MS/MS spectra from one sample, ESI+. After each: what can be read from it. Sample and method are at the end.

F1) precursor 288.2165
(225.148 100) [C13H21O3+]
(207.138 78) [C13H19O2+]
(226.152 20)
(137.096 20) [C9H13O+]
(99.044 18) [C5H7O2+]
(149.096 18)
(217.122 17)
(235.136 15)
(109.065 14) [C7H9O+]
(84.045 14)
Annotation: Ion C15H30NO4+, likely [M+NH4]+ of C15H26O4; structure open. Confidence 0.86. Elutes at 2.8 min.

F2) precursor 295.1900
(135.080 100)
(95.086 89) [C7H11+]
(109.065 88) [C7H9O+]
(153.091 78)
(159.117 74) [C12H15+]
(99.044 73) [C5H7O2+]
(119.086 69) [C9H11+]
(107.086 68) [C8H11+]
(93.070 66) [C7H9+]
(125.060 64) [C7H9O2+]
Annotation: Ion C17H27O4+, likely [M+H]+ of C17H26O4; structure open. Confidence 0.80. Elutes at 2.8 min.

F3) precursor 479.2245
(107.049 100) [C7H7O+]
(187.112 23) [C13H15O+]
(133.065 20) [C9H9O+]
(137.060 14) [C8H9O2+]
(147.080 11) [C10H11O+]
(108.053 9)
(149.059 9) [C9H9O2+]
(281.154 7) [C19H21O2+]
(131.049 6) [C9H7O+]
(173.060 6) [C11H9O2+]
Annotation: [M+H]+ of C25H34O9; a weak lead is OCC1OC(OC(CCc2ccc(O)cc2)CC(O)CCc2ccc(O)cc2)C(O)C(O)C1O or something close to it. Confidence 0.52. Elutes at 2.8 min.
Chance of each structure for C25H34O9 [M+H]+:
  OCC1OC(OC(CCc2ccc(O)cc2)CC(O)CCc2ccc(O)cc2)C(O)C(O)C1O, p=0.19
  none of these, p=0.81

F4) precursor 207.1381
(149.096 100)
(207.138 88) [precursor]
(165.127 72) [C11H17O+]
(149.060 46) [C9H9O2+]
(99.044 46) [C5H7O2+]
(107.086 44) [C8H11+]
(121.065 43) [C8H9O+]
(133.101 39)
(121.101 36)
(177.054 36)
Annotation: Ion C13H19O2+, likely [M+H]+ of C13H18O2; structure open. Confidence 0.73. Elutes at 2.8 min.

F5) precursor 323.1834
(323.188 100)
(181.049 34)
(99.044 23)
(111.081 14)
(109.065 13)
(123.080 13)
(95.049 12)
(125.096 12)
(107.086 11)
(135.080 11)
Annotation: Small ions: 111.081 C7H11O+, 109.065 C7H9O+, 107.086 C8H11+, 99.044 C5H7O2+, 95.049 C6H7O+. No formula scored well. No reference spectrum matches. Elutes at 3.0 min.

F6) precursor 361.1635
(167.070 100) [C9H11O3+]
(181.086 55) [C10H13O3+]
(361.167 47) [precursor]
(189.091 38) [C12H13O2+]
(99.044 31) [C5H7O2+]
(125.096 24)
(107.086 22) [C8H11+]
(109.065 20) [C7H9O+]
(181.050 18) [C9H9O4+]
(95.050 18) [C6H7O+]
Annotation: Best ion formula, uncertain: C20H25O6+. This scan alone may not settle the call. Confidence 0.87. Elutes at 3.0 min.

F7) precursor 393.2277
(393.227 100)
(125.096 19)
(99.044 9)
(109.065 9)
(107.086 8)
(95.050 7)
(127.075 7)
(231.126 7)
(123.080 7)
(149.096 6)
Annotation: Tentative formulas, best first: C22H33O6+ 0.71. Under C22H33O6+: fragment formulas: 127.075 C7H11O2+, 109.065 C7H9O+, 107.086 C8H11+, 99.044 C5H7O2+, 95.050 C6H7O+. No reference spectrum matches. Elutes at 3.1 min.

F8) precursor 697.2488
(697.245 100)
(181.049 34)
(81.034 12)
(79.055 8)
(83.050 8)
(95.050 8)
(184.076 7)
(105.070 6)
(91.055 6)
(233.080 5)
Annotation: Small ions: 105.070 C8H9+, 95.050 C6H7O+, 91.055 C7H7+, 83.050 C5H7O+, 81.034 C5H5O+, 79.055 C6H7+. No formula scored well. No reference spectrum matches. Elutes at 3.2 min.

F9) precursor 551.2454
(181.049 100) [C9H9O4+]
(133.101 25)
(137.096 13) [C9H13O+]
(191.143 12) [C13H19O+]
(182.053 10)
(199.060 7) [C9H11O5+]
(107.086 5) [C8H11+]
(343.102 4) [C15H19O9+]
(155.070 4) [C8H11O3+]
(325.090 4)
Annotation: Ion C28H39O11+, likely [M+H]+ of C28H38O11; structure open. This scan alone may not settle the call. Confidence 0.74. Elutes at 3.3 min.
Chance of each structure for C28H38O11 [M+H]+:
  COc1cc(C(=O)OCC2OC(OC(C)C=CC3C(C)=CC(=O)CC3(C)C)C(O)C(O)C2O)cc(OC)c1O (in silico), p=0.16
  none of these, p=0.84

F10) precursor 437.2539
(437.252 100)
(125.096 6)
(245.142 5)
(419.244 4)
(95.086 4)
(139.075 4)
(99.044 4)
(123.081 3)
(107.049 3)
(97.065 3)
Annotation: Precursor loses H2O to 419.244. Small ions: 107.049 C7H7O+, 99.044 C5H7O2+, 97.065 C6H9O+, 95.086 C7H11+. No formula scored well. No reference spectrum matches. Elutes at 3.3 min.

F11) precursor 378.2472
(107.049 100) [C7H7O+]
(361.187 41)
(173.060 39) [C11H9O2+]
(187.111 30) [C13H15O+]
(203.070 30) [C12H11O3+]
(349.179 27)
(147.080 24) [C10H11O+]
(133.065 20) [C9H9O+]
(101.060 19) [C5H9O2+]
(81.034 19) [C5H5O+]
Annotation: Ion C18H36NO7+, likely [M+NH4]+ of C18H32O7; structure open. This scan alone may not settle the call. Confidence 0.81. Elutes at 3.3 min.

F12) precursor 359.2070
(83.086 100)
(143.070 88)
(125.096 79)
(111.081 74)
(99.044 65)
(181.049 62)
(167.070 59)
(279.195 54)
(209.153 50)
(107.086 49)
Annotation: Tentative formulas, best first: C19H27N4O3+ 0.56; C18H31O7+ 0.24. Top candidate: [M+H]+ of C19H26N4O3. Under C19H27N4O3+: assigned ions: 209.153 C13H21O2+, 167.070 C9H11O3+, 143.070 C7H11O3+, 111.081 C7H11O+, 107.086 C8H11+, 99.044 C5H7O2+, 83.086 C6H11+. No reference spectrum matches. Elutes at 3.3 min.

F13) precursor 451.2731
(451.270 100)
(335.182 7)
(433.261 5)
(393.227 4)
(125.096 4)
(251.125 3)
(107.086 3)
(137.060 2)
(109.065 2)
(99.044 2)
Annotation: Small ions: 109.065 C7H9O+, 107.086 C8H11+, 99.044 C5H7O2+. No formula scored well. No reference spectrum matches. Elutes at 3.4 min.

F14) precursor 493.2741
(493.276 100) [precursor]
(125.098 10)
(475.266 9) [C25H40NaO7+]
(227.131 8)
(123.081 6)
(99.044 6) [C5H7O2+]
(245.142 6)
(107.086 6) [C8H11+]
(109.065 5) [C7H9O+]
(151.075 5) [C9H11O2+]
Annotation: Best ion formula, uncertain: C25H42NaO8+. This scan alone may not settle the call. Confidence 0.63. Elutes at 3.4 min.
Chance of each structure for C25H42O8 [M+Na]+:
  ciguatoxin IJKLM ring fragment, CC1CC(CO)C(O)OC2CC3OC4C(C)C(C)C5(CCCO5)OC4C(O)C(C)C3OC2C1, p=0.13
  COC1C(C)OC(C)(CC(C)C=CC=C(C)C2OC(CC(=O)O)CC(O)C2(C)O)C(O)C1C, p=0.03
  none of these, p=0.84

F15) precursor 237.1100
(237.110 100) [precursor]
(109.065 20) [C7H9O+]
(95.050 12) [C6H7O+]
(107.086 12) [C8H11+]
(123.081 11)
(81.070 10) [C6H9+]
(95.086 10) [C7H11+]
(133.101 10)
(121.103 10)
(109.101 9) [C8H13+]
Annotation: Ion C11H18NaO4+, likely [M+Na]+ of C11H18O4; structure open. This scan alone may not settle the call. Confidence 0.71. Elutes at 3.5 min.

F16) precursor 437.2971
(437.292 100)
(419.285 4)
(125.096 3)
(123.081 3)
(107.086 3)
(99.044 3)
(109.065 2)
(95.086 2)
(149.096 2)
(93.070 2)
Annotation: Small ions: 109.065 C7H9O+, 107.086 C8H11+, 99.044 C5H7O2+, 95.086 C7H11+, 93.070 C7H9+. No formula scored well. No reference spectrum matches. Elutes at 3.6 min.

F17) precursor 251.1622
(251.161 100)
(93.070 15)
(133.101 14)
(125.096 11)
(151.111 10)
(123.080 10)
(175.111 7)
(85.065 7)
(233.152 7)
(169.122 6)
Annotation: Precursor loses H2O to 233.152. Small ions: 169.122 C10H17O2+, 151.111 C10H15O+, 85.065 C5H9O+. No formula scored well. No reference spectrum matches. Elutes at 3.6 min.

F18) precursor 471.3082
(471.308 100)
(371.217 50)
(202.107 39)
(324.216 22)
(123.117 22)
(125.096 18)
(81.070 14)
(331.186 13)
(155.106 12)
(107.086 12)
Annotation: Small ions: 155.106 C9H15O2+, 123.117 C9H15+, 107.086 C8H11+, 81.070 C6H9+. No formula scored well. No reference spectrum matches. Elutes at 3.7 min.

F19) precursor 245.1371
(226.180 100)
(125.096 93)
(189.112 80) [C9H17O4+]
(97.102 74) [C7H13+]
(245.137 69) [precursor]
(227.183 32)
(107.086 30) [C8H11+]
(180.174 28)
(83.086 26) [C6H11+]
(81.070 22) [C6H9+]
Annotation: Best ion formula, uncertain: C12H21O5+. Confidence 0.67. Elutes at 3.7 min.

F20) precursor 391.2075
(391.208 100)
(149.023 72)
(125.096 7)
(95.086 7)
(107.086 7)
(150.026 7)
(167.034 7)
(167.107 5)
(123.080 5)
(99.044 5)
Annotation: Small ions: 107.086 C8H11+, 99.044 C5H7O2+, 95.086 C7H11+. No formula scored well. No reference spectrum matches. Elutes at 3.8 min.

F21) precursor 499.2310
(261.109 100) [C13H18NaO4+]
(262.113 18)
(137.060 7) [C8H9O2+]
(99.044 5) [C5H7O2+]
(125.096 4)
(271.096 4)
(107.086 3)
(123.081 3)
(95.086 3)
(95.050 3)
Annotation: Best ion formula, uncertain: C26H36NaO8+. This scan alone may not settle the call. Confidence 0.82. Elutes at 3.8 min.

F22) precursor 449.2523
(449.252 100) [precursor]
(227.127 36) [C12H19O4+]
(123.081 16)
(125.096 15)
(413.216 14)
(433.258 11)
(228.131 10)
(189.112 10) [C9H17O4+]
(414.220 9)
(95.086 8) [C7H11+]
Annotation: Best ion formula, uncertain: C23H38NaO7+. This scan alone may not settle the call. Confidence 0.64. Elutes at 3.8 min.

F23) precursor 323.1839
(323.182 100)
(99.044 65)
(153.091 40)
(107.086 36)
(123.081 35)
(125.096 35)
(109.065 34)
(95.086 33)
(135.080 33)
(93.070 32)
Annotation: Small ions: 109.065 C7H9O+, 107.086 C8H11+, 99.044 C5H7O2+, 95.086 C7H11+, 93.070 C7H9+. Tentative formulas, best first: C18H27O5+ 0.43. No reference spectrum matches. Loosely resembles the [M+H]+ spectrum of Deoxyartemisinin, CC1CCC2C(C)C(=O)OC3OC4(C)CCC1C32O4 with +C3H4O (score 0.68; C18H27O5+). Elutes at 3.9 min.

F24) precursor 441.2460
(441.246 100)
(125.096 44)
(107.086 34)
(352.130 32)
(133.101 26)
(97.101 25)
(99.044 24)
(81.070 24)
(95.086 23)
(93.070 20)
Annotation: Small ions: 107.086 C8H11+, 99.044 C5H7O2+, 97.101 C7H13+, 95.086 C7H11+, 93.070 C7H9+, 81.070 C6H9+. No formula scored well. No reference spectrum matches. Elutes at 4.1 min.

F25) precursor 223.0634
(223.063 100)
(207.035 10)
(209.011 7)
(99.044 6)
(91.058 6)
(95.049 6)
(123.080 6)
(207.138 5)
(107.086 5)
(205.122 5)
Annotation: Small ions: 107.086 C8H11+, 99.044 C5H7O2+, 95.049 C6H7O+. No formula scored well. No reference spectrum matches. Elutes at 4.1 min.

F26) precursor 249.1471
(249.150 100) [precursor]
(121.065 18) [C8H9O+]
(93.070 17) [C7H9+]
(153.091 16)
(233.153 14)
(107.086 13) [C8H11+]
(109.065 13) [C7H9O+]
(135.080 12)
(123.080 11)
(133.101 11)
Annotation: Best ion formula, uncertain: C15H21O3+. This scan alone may not settle the call. Confidence 0.85. Elutes at 4.2 min.

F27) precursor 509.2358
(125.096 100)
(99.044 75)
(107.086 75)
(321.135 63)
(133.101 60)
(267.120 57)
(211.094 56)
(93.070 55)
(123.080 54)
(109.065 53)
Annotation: Small ions: 109.065 C7H9O+, 107.086 C8H11+, 99.044 C5H7O2+, 93.070 C7H9+. No formula scored well. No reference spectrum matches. Elutes at 4.2 min.

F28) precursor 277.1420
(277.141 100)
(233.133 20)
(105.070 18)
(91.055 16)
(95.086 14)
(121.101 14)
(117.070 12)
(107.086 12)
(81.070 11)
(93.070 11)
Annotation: Small ions: 117.070 C9H9+, 107.086 C8H11+, 105.070 C8H9+, 95.086 C7H11+, 93.070 C7H9+, 91.055 C7H7+, 81.070 C6H9+. No formula scored well. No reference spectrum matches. Elutes at 4.2 min.

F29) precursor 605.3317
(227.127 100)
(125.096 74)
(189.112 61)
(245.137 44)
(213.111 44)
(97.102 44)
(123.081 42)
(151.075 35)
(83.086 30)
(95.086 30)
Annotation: Tentative formulas, best first: C33H49O10+ 0.80. Top candidate: [M+H]+ of C33H48O10. Under C33H49O10+: peaks explained: 245.137 C12H21O5+, 227.127 C12H19O4+, 213.111 C11H17O4+, 189.112 C9H17O4+, 151.075 C9H11O2+, 97.102 C7H13+, 95.086 C7H11+, 83.086 C6H11+. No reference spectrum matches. Elutes at 4.3 min.

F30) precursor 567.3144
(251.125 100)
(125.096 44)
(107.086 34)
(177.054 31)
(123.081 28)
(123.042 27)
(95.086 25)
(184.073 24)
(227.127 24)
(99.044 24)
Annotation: Small ions: 107.086 C8H11+, 99.044 C5H7O2+, 95.086 C7H11+. No formula scored well. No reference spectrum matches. Elutes at 4.3 min.

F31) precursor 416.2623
(211.133 100) [C12H19O3+]
(99.044 75) [C5H7O2+]
(193.122 59) [C12H17O2+]
(167.070 53) [C9H11O3+]
(125.096 44)
(175.111 43) [C12H15O+]
(227.127 42) [C12H19O4+]
(189.112 38) [C9H17O4+]
(109.101 37) [C8H13+]
(133.101 34)
Annotation: Ion C21H38NO7+, likely [M+NH4]+ of C21H34O7; structure open. Confidence 0.87. Elutes at 4.3 min.

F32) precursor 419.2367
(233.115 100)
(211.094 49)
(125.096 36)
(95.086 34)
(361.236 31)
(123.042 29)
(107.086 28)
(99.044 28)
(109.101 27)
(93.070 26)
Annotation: Small ions: 109.101 C8H13+, 107.086 C8H11+, 99.044 C5H7O2+, 95.086 C7H11+, 93.070 C7H9+. No formula scored well. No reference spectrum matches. Elutes at 4.3 min.

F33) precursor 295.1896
(209.117 100) [C12H17O3+]
(211.075 85)
(125.096 56)
(95.086 45) [C7H11+]
(121.101 45)
(277.220 38)
(107.086 38) [C8H11+]
(81.070 32) [C6H9+]
(295.194 32) [precursor]
(127.112 31) [C8H15O+]
Annotation: Ion C17H27O4+, likely [M+H]+ of C17H26O4; structure open. Confidence 0.80. Elutes at 4.4 min.

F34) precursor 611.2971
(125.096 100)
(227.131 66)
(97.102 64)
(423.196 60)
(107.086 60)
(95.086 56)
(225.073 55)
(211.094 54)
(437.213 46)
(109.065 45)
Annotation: Small ions: 109.065 C7H9O+, 107.086 C8H11+, 97.102 C7H13+, 95.086 C7H11+. No formula scored well. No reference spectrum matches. Elutes at 4.4 min.

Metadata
Listed for the study as a whole: Homo sapiens, environmental samples
Instrument: Orbitrap (Q-Exactive)
Preparation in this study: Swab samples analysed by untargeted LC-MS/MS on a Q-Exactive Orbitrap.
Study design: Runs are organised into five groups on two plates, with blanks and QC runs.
Material: swab
Repository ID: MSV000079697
